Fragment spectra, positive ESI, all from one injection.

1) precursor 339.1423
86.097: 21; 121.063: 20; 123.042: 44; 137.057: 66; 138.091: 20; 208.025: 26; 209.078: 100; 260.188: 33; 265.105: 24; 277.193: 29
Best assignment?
Low-mass fragments fit 86.097 C5H12N+. Commonly read as 86.097 (leucine or isoleucine immonium), though other structures fit. It comes off at 3.5 min.

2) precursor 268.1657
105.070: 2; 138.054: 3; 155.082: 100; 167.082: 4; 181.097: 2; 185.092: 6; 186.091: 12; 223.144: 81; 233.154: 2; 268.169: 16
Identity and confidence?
Precursor loses CH3NO to 223.144. Candidate ion formulas, none certain: C13H22N3O3+ 0.90. Under C13H22N3O3+: fragment formulas: 223.144 C12H19N2O2+, 186.091 C12H12NO+, 185.092 C8H13N2O3+, 167.082 C8H11N2O2+, 155.082 C7H11N2O2+. It comes off at 3.5 min.

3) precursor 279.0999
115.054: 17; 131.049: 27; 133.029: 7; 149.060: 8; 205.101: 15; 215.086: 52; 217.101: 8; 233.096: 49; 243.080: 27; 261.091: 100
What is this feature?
C18H15O3+; most likely C18H14O3 as [M+H]+. No structure assigned. Confidence 0.85. It comes off at 3.5 min.
Fragment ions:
  115.054 = C9H7+
  131.049 = C9H7O+
  133.029 = C8H5O2+
  149.060 = C9H9O2+
  205.101 = C16H13+ (loss of C2H2O3)
  215.086 = C17H11+ (loss of CH2O2 + H2O)
  217.101 = C17H13+ (loss of CH2O3)
  233.096 = C17H13O+ (loss of CH2O2)
  243.080 = C18H11O+ (loss of 2 H2O)
  261.091 = C18H13O2+ (loss of H2O)

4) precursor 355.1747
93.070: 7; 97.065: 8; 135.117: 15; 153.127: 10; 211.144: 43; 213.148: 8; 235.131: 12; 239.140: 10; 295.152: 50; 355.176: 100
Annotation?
Low-mass fragments fit 135.117 C10H15+, 97.065 C6H9O+, 93.070 C7H9+. It comes off at 3.6 min.

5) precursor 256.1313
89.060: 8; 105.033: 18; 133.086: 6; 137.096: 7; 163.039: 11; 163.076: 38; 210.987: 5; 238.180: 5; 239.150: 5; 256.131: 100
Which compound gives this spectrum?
C14H19NNaO2+; most likely C14H19NO2 as [M+Na]+. No structure assigned. This ion alone may not settle the call. Confidence 0.76. It comes off at 3.6 min.
Fragment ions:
  105.033 = C7H5O+
  137.096 = C9H13O+
  163.076 = C10H11O2+ (loss of C4H8NNa)
  256.131 = C14H19NNaO2+ precursor

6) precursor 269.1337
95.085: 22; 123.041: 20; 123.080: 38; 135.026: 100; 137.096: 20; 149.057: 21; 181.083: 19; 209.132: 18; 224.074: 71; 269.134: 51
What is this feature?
Unknown. It comes off at 3.7 min.

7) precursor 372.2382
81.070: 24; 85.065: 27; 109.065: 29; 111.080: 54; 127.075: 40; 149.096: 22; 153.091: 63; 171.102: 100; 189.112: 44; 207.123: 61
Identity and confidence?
Tentative composition C19H34NO6+. Confidence 0.81. It comes off at 3.8 min.
Fragment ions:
  81.070 = C6H9+
  85.065 = C5H9O+
  109.065 = C7H9O+
  111.080 = C7H11O+
  127.075 = C7H11O2+
  149.096 = C10H13O+
  153.091 = C9H13O2+
  171.102 = C9H15O3+
  189.112 = C9H17O4+
  207.123 = C9H19O5+

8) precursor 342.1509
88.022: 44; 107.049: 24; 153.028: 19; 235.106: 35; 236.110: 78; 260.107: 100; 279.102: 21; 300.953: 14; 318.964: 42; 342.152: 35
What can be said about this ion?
No confident match or formula. It comes off at 4.0 min.

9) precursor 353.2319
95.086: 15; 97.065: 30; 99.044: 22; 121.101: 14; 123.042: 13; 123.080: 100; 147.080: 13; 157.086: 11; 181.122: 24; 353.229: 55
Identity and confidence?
Candidate ion formulas, none certain: C20H33O5+ 0.59. Under C20H33O5+: assigned ions: 181.122 C11H17O2+, 157.086 C8H13O3+, 147.080 C10H11O+, 123.080 C8H11O+, 121.101 C9H13+, 99.044 C5H7O2+, 97.065 C6H9O+, 95.086 C7H11+. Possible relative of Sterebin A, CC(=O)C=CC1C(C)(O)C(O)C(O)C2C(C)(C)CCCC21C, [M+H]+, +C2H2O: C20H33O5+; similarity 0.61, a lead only. It comes off at 4.1 min.

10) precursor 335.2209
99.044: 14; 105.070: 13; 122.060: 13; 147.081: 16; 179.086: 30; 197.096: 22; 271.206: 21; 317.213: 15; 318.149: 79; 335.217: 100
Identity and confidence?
Precursor loses CH2O2 + H2O to 271.206. Low-mass fragments fit 105.070 C8H9+, 99.044 C5H7O2+. It comes off at 4.3 min.

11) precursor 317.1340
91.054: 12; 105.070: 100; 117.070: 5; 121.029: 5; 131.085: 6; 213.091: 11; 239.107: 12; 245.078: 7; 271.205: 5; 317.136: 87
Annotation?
C16H22NaO5+; most likely C16H22O5 as [M+Na]+. No structure assigned. Confidence 0.84. It comes off at 4.4 min.
Fragment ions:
  91.054 = C7H7+
  105.070 = C8H9+
  117.070 = C9H9+
  121.029 = C7H5O2+
  131.085 = C10H11+
  213.091 = C14H13O2+
  239.107 = C16H15O2+ (loss of H7NaO3)
  245.078 = C12H14NaO4+ (loss of C4H8O)
  317.136 = C16H22NaO5+ precursor

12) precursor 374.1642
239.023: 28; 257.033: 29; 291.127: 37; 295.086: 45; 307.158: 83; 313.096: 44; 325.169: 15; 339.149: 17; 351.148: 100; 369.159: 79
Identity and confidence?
Unknown. It comes off at 4.5 min.

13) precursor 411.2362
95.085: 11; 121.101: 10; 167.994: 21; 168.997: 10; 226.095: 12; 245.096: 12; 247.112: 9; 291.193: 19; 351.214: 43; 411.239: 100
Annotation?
Precursor loses C2H4O2 to 351.214. Low-mass fragments fit 121.101 C9H13+, 95.085 C7H11+. It comes off at 4.8 min.

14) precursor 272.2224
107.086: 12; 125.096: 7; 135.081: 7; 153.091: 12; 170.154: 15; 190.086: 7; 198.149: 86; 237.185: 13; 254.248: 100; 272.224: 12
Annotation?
C15H30NO3+; most likely C15H29NO3 as [M+H]+. No structure assigned. Confidence 0.73. It comes off at 4.8 min.
Fragment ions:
  107.086 = C8H11+
  125.096 = C8H13O+
  135.081 = C9H11O+
  170.154 = C10H20NO+
  198.149 = C11H20NO2+ (loss of C4H10O)
  237.185 = C15H25O2+ (loss of H2O + NH3)
  272.224 = C15H30NO3+ precursor

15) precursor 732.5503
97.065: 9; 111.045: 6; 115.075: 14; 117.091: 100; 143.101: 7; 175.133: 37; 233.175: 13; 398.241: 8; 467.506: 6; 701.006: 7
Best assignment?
Likely PPG (12), CC(O)COC(C)COC(C)COC(C)COC(C)COC(C)COC(C)COC(C)COC(C)COC(C)COC(C)COC(C)CO (C36H74O13, [M+NH4]+). Class: Organooxygen compounds. Confidence 0.87. It comes off at 5.0 min.
Possible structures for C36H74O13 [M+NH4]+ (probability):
  PPG (12), CC(O)COC(C)COC(C)COC(C)COC(C)COC(C)COC(C)COC(C)COC(C)COC(C)COC(C)COC(C)CO (87%)
  not listed (13%)
Fragment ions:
  97.065 = C6H9O+
  111.045 = C6H7O2+
  115.075 = C6H11O2+
  117.091 = C6H13O2+
  175.133 = C9H19O3+
  233.175 = C12H25O4+

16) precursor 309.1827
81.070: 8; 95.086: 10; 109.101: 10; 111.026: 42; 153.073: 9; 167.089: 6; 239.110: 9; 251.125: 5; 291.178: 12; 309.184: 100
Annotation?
Ion formula C19H26NaO2+; adduct and structure open. This ion alone may not settle the call. It comes off at 5.2 min.

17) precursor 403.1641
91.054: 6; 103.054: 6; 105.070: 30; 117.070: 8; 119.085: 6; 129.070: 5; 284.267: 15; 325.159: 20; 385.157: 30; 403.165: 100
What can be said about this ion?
Candidate ion formulas, none certain: C21H24FN2O5+ 0.70; C24H23N2O4+ 0.30. If right, neutral C21H23FN2O5, [M+H]+. Under C21H24FN2O5+: fragment formulas: 385.157 C21H22FN2O4+, 129.070 C10H9+, 119.085 C9H11+, 117.070 C9H9+, 105.070 C8H9+, 103.054 C8H7+, 91.054 C7H7+. It comes off at 5.3 min.

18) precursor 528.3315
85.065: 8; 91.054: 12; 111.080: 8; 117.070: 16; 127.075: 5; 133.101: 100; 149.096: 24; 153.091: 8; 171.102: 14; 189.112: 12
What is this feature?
Tentative composition C31H46NO6+. Confidence 0.58. It comes off at 5.5 min.
Fragment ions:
  85.065 = C5H9O+
  91.054 = C7H7+
  111.080 = C7H11O+
  117.070 = C9H9+
  127.075 = C7H11O2+
  133.101 = C10H13+
  149.096 = C10H13O+
  153.091 = C9H13O2+
  171.102 = C9H15O3+
  189.112 = C9H17O4+

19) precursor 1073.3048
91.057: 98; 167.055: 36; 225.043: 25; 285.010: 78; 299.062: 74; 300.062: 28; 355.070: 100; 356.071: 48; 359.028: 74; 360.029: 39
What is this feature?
Reads as siloxane background ion. Confidence 0.95. It comes off at 5.7 min.

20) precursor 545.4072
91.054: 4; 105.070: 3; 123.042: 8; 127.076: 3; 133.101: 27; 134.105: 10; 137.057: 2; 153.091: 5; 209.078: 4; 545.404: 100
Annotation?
Low-mass fragments fit 133.101 C10H13+, 127.076 C7H11O2+, 105.070 C8H9+, 91.054 C7H7+. It comes off at 5.7 min.

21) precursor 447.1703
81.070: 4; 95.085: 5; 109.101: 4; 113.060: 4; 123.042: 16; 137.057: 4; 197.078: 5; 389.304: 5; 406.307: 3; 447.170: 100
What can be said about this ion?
Low-mass fragments fit 113.060 C6H9O2+, 109.101 C8H13+, 95.085 C7H11+, 81.070 C6H9+. It comes off at 5.7 min.

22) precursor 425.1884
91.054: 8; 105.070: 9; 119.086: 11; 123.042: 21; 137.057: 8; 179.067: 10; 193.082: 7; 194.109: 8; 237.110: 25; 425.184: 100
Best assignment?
Low-mass fragments fit 119.086 C9H11+, 105.070 C8H9+, 91.054 C7H7+. Commonly read as 91.054 (benzyl or tropylium), though other structures fit. It comes off at 5.8 min.

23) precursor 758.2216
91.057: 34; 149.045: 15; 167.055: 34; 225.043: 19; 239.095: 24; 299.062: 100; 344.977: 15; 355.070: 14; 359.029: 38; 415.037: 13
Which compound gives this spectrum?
Reads as siloxane background ion. Confidence 0.95. It comes off at 6.6 min.

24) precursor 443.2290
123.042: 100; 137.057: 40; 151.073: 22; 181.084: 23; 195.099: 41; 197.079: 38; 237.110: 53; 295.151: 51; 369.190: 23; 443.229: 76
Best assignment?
No annotation. It comes off at 6.6 min.

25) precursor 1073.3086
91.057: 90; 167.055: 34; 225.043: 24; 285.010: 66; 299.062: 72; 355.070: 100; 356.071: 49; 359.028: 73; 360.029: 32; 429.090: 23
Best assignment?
Reads as siloxane background ion. Confidence 0.95. It comes off at 7.0 min.

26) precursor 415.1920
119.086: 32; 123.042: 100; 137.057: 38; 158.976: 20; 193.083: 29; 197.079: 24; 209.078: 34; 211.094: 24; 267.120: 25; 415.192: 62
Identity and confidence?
Tentative composition C18H32NaO9+. This ion alone may not settle the call. Confidence 0.68. It comes off at 7.0 min.
Fragment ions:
  119.086 = C9H11+
  123.042 = C5H8NaO2+
  137.057 = C6H10NaO2+
  158.976 = CH3O9+
  193.083 = C9H14NaO3+
  197.079 = C8H14NaO4+
  209.078 = C9H14NaO4+
  211.094 = C9H16NaO4+
  267.120 = C12H20NaO5+
  415.192 = C18H32NaO9+ precursor

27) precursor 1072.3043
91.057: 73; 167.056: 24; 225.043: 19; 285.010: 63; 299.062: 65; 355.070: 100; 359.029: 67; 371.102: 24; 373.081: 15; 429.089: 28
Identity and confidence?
Reads as siloxane background ion. Confidence 0.95. It comes off at 7.0 min.

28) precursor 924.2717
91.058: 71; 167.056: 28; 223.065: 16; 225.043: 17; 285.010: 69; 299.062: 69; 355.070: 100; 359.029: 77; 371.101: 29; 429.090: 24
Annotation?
Reads as siloxane background ion. Confidence 0.95. It comes off at 7.2 min.

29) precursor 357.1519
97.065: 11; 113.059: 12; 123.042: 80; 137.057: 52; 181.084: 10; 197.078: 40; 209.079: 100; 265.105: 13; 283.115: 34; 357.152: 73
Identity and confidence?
C15H26NaO8+; most likely C15H26O8 as [M+Na]+. No structure assigned. Confidence 0.84. It comes off at 7.6 min.
Fragment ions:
  97.065 = C6H9O+
  113.059 = C6H9O2+
  123.042 = C5H8NaO2+
  137.057 = C6H10NaO2+
  181.084 = C8H14NaO3+
  197.078 = C8H14NaO4+
  209.079 = C9H14NaO4+
  265.105 = C12H18NaO5+ (loss of C3H8O3)
  283.115 = C12H20NaO6+ (loss of C3H6O2)
  357.152 = C15H26NaO8+ precursor

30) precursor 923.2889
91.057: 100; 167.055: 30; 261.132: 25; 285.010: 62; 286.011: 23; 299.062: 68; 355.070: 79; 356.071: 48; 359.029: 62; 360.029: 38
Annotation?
Reads as siloxane background ion. Confidence 0.95. It comes off at 7.6 min.

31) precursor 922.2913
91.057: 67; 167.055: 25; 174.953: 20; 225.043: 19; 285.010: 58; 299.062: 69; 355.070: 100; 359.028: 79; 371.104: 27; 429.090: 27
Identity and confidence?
Reads as siloxane background ion. Confidence 0.95. It comes off at 7.7 min.

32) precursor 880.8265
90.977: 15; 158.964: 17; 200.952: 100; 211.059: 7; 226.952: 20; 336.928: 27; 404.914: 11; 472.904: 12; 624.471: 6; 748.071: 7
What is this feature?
Probably not a sample metabolite as such: salt cluster ion, C11H13N2O26Na11K+. Confidence 0.63. It comes off at 7.8 min.

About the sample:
Organism: Marinobacter
Instrument: Q Exactive
Preparation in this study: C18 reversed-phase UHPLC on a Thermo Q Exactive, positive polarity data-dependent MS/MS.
Project: Bacterial inhibitory zone exp 20190118
